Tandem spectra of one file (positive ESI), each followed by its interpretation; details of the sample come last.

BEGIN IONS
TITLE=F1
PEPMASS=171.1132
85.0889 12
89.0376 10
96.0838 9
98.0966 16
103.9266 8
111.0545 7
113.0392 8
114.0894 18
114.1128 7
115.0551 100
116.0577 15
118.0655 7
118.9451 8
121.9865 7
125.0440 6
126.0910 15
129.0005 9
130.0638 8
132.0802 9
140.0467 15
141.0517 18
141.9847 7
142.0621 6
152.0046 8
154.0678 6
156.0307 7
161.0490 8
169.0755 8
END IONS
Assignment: Best ion formula, uncertain: C8H15N2O2+. The call may need more than this one scan. Much of the strong signal is not assigned to this ion. tR 57 s.

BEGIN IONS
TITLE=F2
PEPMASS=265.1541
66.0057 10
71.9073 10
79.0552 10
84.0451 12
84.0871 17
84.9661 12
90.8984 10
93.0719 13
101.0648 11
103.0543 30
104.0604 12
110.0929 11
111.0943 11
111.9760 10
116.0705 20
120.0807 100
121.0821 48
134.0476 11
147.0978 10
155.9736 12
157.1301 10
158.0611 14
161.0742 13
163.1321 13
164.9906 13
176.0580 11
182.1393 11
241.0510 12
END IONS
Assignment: C14H21N2O3+; most likely C14H20N2O3 as [M+H]+. No structure assigned. Much of the strong signal is not assigned to this ion. tR 126 s.

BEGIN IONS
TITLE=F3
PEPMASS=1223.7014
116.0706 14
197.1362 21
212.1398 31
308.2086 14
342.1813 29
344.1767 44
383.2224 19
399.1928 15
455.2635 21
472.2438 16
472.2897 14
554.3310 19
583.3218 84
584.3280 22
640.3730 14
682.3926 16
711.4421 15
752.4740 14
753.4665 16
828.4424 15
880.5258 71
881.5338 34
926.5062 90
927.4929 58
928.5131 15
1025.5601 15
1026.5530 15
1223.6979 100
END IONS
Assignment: Small ions: 116.0706 C5H10NO2+. tR 325 s.

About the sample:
Source: Staphylococcus aureus
Instrument: maxis
Preparation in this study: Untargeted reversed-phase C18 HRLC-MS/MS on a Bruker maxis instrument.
Medium: CA-MHB
Data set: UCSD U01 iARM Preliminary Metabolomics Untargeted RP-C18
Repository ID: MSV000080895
